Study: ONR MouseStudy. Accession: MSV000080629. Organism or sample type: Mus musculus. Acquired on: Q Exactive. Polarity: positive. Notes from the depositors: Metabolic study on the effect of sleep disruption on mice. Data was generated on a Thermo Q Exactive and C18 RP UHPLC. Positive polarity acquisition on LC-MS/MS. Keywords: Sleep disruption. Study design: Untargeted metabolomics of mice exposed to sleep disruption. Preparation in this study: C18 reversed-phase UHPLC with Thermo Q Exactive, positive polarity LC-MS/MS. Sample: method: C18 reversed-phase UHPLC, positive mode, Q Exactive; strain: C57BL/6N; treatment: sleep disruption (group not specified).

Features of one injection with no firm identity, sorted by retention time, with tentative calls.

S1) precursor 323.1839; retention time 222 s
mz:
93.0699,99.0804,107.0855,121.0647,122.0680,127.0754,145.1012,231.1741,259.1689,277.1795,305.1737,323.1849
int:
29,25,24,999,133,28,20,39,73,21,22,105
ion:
-,-,-,-,-,-,-,-,C17H23O2+ (CH2O2 + H2O lost),-,-,C18H27O5+ (precursor)
Interpretation: Tentative composition C18H27O5+.

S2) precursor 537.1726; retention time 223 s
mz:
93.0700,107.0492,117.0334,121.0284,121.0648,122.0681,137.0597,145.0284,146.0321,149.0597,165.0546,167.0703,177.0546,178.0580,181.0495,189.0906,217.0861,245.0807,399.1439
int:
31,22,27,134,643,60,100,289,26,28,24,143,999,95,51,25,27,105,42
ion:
-,-,-,C7H5O2+,-,-,-,C9H5O2+,-,-,-,C9H11O3+,C10H9O3+,-,C9H9O4+,-,-,C14H13O4+,C22H23O7+
Interpretation: Ion C29H29O10+, likely [M+H]+ of C29H28O10; structure open. A better scan would help confirm this.

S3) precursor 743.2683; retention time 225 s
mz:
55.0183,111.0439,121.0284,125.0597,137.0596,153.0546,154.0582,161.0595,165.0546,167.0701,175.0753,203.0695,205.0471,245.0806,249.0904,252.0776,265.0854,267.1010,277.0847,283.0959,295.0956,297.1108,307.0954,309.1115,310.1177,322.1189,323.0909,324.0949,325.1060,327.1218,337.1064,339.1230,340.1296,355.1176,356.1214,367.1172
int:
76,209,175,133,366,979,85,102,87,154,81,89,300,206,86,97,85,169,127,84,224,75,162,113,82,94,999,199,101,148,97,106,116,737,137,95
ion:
C3H3O+,C6H7O2+,C7H5O2+,C7H9O2+,-,C8H9O3+,-,C10H9O2+,C9H9O3+,C9H11O3+,C11H11O2+,C12H11O3+,-,C14H13O4+,C17H13O2+,-,C17H13O3+,C17H15O3+,C18H13O3+,C17H15O4+,C18H15O4+,C18H17O4+,C19H15O4+,C19H17O4+,-,-,C19H15O5+,-,C19H17O5+,C19H19O5+,C20H17O5+,C20H19O5+,C20H20O5+•,C20H19O6+,-,C21H19O6+
Interpretation: Tentative composition C41H43O13+. This ion alone may not settle the call.

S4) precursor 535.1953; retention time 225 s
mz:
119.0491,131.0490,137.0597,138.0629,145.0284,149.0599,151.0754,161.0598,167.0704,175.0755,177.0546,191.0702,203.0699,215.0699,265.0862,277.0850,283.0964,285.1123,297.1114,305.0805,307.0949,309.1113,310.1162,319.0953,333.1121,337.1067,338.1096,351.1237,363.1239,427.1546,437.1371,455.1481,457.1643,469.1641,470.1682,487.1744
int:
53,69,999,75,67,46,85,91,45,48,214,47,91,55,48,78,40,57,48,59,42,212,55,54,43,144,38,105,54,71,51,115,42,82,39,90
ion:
C8H7O+,C9H7O+,-,-,C9H5O2+,C9H9O2+,C9H11O2+,C10H9O2+,C9H11O3+,C11H11O2+,C10H9O3+,C11H11O3+,C12H11O3+,C13H11O3+,C17H13O3+,C18H13O3+,C17H15O4+,C17H17O4+,C18H17O4+,C19H13O4+,C19H15O4+,C19H17O4+,-,C20H15O4+,C21H17O4+,C20H17O5+,-,C21H19O5+,C22H19O5+,C27H23O5+,C28H21O5+ (C2H10O4 lost),C28H23O6+ (C2H8O3 lost),C28H25O6+ (C2H6O3 lost),C29H25O6+ (CH6O3 lost),-,C29H27O7+ (CH4O2 lost)
Interpretation: Tentatively COc1cc(C2Oc3c(OC)cc(C4Oc5c(OC)cc(C=CC=O)cc5C4CO)cc3C2CO)ccc1O or a related isomer (C30H30O9, [M+H]+).
Ranked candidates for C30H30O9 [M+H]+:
- COc1cc(C2Oc3c(OC)cc(C4Oc5c(OC)cc(C=CC=O)cc5C4CO)cc3C2CO)ccc1O, p=43%
- not listed, p=57%

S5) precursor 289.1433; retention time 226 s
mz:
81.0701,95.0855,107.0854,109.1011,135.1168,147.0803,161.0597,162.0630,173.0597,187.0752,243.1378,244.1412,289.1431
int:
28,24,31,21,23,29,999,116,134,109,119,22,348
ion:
-,-,-,-,-,-,C10H9O2+,-,C11H9O2+,C12H11O2+,C16H19O2+ (CH2O2 lost),-,C17H21O4+ (precursor)
Interpretation: [M+H]+ of C17H20O4; best candidate, uncertain: CC1(C(=O)O)CCCC2(C)c3ccc(O)cc3C(=O)CC12. Likely class: Prenol lipids.
Ranked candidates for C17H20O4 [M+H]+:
- CC1(C(=O)O)CCCC2(C)c3ccc(O)cc3C(=O)CC12, p=65%
- CC1(C(=O)O)CCCC2(C)c3cc(O)ccc3C(=O)CC12 (in silico), p=3%
- not listed, p=32%

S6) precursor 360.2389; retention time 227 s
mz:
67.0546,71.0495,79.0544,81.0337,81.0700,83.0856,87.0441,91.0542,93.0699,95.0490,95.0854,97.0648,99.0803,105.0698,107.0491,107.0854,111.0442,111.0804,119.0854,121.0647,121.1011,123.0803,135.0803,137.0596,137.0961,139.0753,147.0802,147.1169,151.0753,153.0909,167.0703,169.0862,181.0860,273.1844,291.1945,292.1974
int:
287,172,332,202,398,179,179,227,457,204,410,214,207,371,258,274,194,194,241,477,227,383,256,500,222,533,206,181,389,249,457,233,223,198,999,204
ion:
C5H7+,C4H7O+,C6H7+,C5H5O+,C6H9+,C6H11+,C4H7O2+,C7H7+,C7H9+,C6H7O+,C7H11+,C6H9O+,C6H11O+,C8H9+,C7H7O+,C8H11+,C6H7O2+,C7H11O+,C9H11+,-,C9H13+,C8H11O+,C9H11O+,-,C9H13O+,C8H11O2+,C10H11O+,C11H15+,C9H11O2+,C9H13O2+,C9H11O3+,C9H13O3+,C10H13O3+,-,-,-
Interpretation: Ion C18H34NO6+, likely [M+NH4]+ of C18H30O6; structure open.

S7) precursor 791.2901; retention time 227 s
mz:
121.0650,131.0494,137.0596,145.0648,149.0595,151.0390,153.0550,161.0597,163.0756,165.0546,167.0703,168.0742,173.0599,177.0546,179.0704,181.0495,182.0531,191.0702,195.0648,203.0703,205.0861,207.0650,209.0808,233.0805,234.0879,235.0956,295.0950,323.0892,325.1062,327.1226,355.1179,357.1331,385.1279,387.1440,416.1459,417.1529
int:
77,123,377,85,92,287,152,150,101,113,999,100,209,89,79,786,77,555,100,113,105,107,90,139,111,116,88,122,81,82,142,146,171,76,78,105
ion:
-,C9H7O+,-,C10H9O+,C9H9O2+,C8H7O3+,C8H9O3+,C10H9O2+,C10H11O2+,C9H9O3+,C9H11O3+,-,C11H9O2+,C10H9O3+,C10H11O3+,C9H9O4+,-,C11H11O3+,C10H11O4+,C12H11O3+,C12H13O3+,C11H11O4+,C11H13O4+,C13H13O4+,C13H14O4+•,C13H15O4+,C18H15O4+,-,C19H17O5+,C19H19O5+,C20H19O6+,C20H21O6+,C21H21O7+,C21H23O7+,-,C22H25O8+
Interpretation: Tentative composition C42H47O15+.

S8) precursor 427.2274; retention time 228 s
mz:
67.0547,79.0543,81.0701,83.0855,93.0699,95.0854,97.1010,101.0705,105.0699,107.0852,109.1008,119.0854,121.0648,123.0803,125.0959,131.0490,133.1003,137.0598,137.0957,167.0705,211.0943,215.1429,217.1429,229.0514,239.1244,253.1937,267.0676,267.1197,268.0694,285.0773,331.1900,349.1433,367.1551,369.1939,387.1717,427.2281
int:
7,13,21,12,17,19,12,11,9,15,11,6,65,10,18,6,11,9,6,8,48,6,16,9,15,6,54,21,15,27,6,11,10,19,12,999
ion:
C5H7+,C6H7+,C6H9+,C6H11+,C7H9+,C7H11+,C7H13+,-,C8H9+,C8H11+,C8H13+,C9H11+,-,C8H11O+,C8H13O+,C9H7O+,C10H13+,-,C9H13O+,C9H11O3+,C9H16NaO4+,C15H19O+,C11H21O4+,-,C11H20NaO4+,-,-,C12H20NaO5+,-,-,-,-,-,-,-,C20H36NaO8+ (precursor)
Interpretation: Ion C20H36NaO8+, likely [M+Na]+ of C20H36O8; structure open. A better scan would help confirm this.

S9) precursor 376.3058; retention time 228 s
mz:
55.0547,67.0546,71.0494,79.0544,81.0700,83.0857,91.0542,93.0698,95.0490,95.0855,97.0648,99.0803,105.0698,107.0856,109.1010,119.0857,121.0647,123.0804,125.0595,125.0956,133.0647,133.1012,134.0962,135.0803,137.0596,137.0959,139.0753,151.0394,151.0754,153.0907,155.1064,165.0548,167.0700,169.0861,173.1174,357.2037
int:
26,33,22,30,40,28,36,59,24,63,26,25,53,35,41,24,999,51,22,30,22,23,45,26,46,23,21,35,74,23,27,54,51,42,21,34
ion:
-,-,-,-,C6H9+,-,-,C7H9+,-,C7H11+,-,-,C8H9+,-,C8H13+,-,-,C8H11O+,-,-,-,-,-,-,-,-,-,-,C9H11O2+,-,-,-,C9H11O3+,C9H13O3+,-,-
Interpretation: Tentative composition C20H42NO5+. A better scan would help confirm this.
Ranked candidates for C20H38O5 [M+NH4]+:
- 3-(10-hydroxydecanoyloxy)decanoic acid, CCCCCCCC(CC(=O)O)OC(=O)CCCCCCCCCO, p=19%
- not listed, p=81%

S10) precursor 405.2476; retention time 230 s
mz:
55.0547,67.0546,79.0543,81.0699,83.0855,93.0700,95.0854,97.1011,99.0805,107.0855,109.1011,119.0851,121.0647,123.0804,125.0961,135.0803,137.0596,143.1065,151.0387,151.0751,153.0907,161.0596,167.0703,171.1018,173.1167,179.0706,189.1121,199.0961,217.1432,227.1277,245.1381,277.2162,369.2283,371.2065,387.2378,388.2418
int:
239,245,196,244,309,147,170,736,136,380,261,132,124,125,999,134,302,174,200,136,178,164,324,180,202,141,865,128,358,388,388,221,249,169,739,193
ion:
C4H7+,C5H7+,C6H7+,C6H9+,C6H11+,C7H9+,C7H11+,C7H13+,C6H11O+,C8H11+,C8H13+,C9H11+,-,C8H11O+,C8H13O+,C9H11O+,-,C8H15O2+,C8H7O3+,C9H11O2+,C9H13O2+,C10H9O2+,C9H11O3+,C9H15O3+,C9H17O3+,C10H11O3+,C9H17O4+,C10H15O4+,C11H21O4+,C12H19O4+,C12H21O5+,C18H29O2+,C20H33O6+ (2 H2O lost),C19H31O7+ (CH6O lost),C20H35O7+ (H2O lost),-
Interpretation: Tentative composition C20H37O8+.

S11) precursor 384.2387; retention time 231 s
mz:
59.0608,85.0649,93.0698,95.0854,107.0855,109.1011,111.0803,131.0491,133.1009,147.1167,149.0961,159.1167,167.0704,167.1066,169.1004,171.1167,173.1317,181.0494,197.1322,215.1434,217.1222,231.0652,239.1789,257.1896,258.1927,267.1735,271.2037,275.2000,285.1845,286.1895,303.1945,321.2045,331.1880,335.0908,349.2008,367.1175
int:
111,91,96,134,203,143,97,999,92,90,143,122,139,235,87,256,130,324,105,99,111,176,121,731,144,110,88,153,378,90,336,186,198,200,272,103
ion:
-,C5H9O+,C7H9+,C7H11+,C8H11+,C8H13+,C7H11O+,C9H7O+,C10H13+,C11H15+,C10H13O+,C12H15+,C9H11O3+,C10H15O2+,C13H13+,C13H15+,C13H17+,C9H9O4+,C15H17+,-,-,-,C18H23+,C18H25O+,-,C19H23O+,-,C18H27O2+,C19H25O2+ (CH9NO4 lost),-,C19H27O3+ (CH7NO3 lost),C19H29O4+ (CH5NO2 lost),-,-,C20H29O5+ (H2O + NH3 lost),-
Interpretation: Ion C20H34NO6+, likely [M+NH4]+ of C20H30O6; structure open.

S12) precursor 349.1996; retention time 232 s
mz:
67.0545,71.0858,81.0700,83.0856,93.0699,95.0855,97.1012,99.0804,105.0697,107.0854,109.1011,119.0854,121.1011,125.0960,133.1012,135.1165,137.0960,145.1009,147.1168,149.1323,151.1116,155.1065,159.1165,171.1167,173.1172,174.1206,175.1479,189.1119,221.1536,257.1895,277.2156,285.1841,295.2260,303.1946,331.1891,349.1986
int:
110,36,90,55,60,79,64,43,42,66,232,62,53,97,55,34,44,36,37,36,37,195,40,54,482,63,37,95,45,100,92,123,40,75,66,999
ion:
C5H7+,C5H11+,C6H9+,C6H11+,C7H9+,C7H11+,C7H13+,C6H11O+,C8H9+,C8H11+,C8H13+,C9H11+,C9H13+,C8H13O+,C10H13+,C10H15+,C9H13O+,C11H13+,C11H15+,C11H17+,C10H15O+,C9H15O2+,C12H15+,C13H15+,C9H17O3+,-,C13H19+,C9H17O4+,C14H21O2+,C18H25O+ (H5NaO4 lost),-,C17H26NaO2+ (CH2O2 + H2O lost),-,C17H28NaO3+ (CH2O2 lost),C18H28NaO4+ (H2O lost),C18H30NaO5+ (precursor)
Interpretation: Tentative composition C18H30NaO5+.

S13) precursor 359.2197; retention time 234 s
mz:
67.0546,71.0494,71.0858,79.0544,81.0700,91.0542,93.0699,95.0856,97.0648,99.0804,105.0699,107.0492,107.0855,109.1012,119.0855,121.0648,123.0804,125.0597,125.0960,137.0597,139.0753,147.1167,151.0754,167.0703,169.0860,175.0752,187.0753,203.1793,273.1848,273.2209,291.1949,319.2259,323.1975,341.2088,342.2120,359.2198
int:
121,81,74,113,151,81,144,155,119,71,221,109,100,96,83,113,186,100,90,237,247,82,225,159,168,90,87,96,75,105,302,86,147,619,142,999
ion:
C5H7+,C4H7O+,C5H11+,C6H7+,C6H9+,C7H7+,C7H9+,C7H11+,C6H9O+,C6H11O+,C8H9+,C7H7O+,C8H11+,C8H13+,C9H11+,-,C8H11O+,C7H9O2+,C8H13O+,-,C8H11O2+,C11H15+,C9H11O2+,C9H11O3+,C9H13O3+,C11H11O2+,C12H11O2+,C15H23+,C18H25O2+ (C2H7NaO2 lost),C19H29O+ (CH3NaO3 lost),C18H27O3+ (C2H5NaO lost),-,-,C20H30NaO3+ (H2O lost),-,C20H32NaO4+ (precursor)
Interpretation: Tentative composition C20H32NaO4+. A better scan would help confirm this.

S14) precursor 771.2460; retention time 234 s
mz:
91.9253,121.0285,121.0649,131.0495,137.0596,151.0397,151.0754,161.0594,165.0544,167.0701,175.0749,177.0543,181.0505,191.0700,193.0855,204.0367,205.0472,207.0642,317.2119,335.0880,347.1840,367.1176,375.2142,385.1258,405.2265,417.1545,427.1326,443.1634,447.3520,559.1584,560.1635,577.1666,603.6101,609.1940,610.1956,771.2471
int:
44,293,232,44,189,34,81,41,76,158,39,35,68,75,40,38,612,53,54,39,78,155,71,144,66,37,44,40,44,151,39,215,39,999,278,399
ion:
-,C7H5O2+,-,C9H7O+,-,-,C9H11O2+,C10H9O2+,C9H9O3+,C9H11O3+,-,-,C9H9O4+,C11H11O3+,-,-,C9H10NaO4+,C11H11O4+,C20H29O3+,-,-,C21H19O6+,-,-,-,-,-,-,-,C29H28NaO10+,-,C29H30NaO11+,-,C30H34NaO12+,-,C36H44NaO17+ (precursor)
Interpretation: Tentative composition C36H44NaO17+. This ion alone may not settle the call.

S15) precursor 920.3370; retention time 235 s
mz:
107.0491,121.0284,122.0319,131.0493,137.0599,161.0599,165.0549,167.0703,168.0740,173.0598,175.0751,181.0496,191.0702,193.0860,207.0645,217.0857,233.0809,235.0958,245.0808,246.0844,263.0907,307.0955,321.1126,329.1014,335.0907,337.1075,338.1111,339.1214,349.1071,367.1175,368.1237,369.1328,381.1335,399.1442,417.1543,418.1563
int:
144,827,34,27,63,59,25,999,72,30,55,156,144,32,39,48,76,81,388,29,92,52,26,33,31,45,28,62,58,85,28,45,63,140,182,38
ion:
C7H7O+,C7H5O2+,-,-,-,C10H9O2+,-,C9H11O3+,-,-,C11H11O2+,C9H9O4+,C11H11O3+,-,-,C13H13O3+,C13H13O4+,C13H15O4+,C14H13O4+,-,C14H15O5+,C19H15O4+,-,-,-,C20H17O5+,-,C20H19O5+,C21H17O5+,C21H19O6+,-,C21H21O6+,C22H21O6+,C22H23O7+,C22H25O8+,-
Interpretation: Ion C47H54NO18+, likely [M+NH4]+ of C47H50O18; structure open.

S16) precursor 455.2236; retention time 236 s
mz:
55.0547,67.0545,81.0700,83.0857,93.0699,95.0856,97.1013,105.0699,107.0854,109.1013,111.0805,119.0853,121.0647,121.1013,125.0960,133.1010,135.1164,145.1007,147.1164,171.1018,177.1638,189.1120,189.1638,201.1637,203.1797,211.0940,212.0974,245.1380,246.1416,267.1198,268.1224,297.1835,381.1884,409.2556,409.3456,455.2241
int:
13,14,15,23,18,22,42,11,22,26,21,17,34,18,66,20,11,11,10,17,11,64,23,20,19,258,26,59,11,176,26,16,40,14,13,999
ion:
C4H7+,C5H7+,C6H9+,C6H11+,C7H9+,C7H11+,C7H13+,C8H9+,C8H11+,C8H13+,C7H11O+,C9H11+,-,C9H13+,C8H13O+,C10H13+,C10H15+,C11H13+,-,C9H15O3+,C13H21+,C9H17O4+,C14H21+,C15H21+,C15H23+,C9H16NaO4+,-,C12H21O5+,-,C12H20NaO5+,-,-,-,-,-,C21H36NaO9+ (precursor)
Interpretation: Tentative composition C21H36NaO9+.
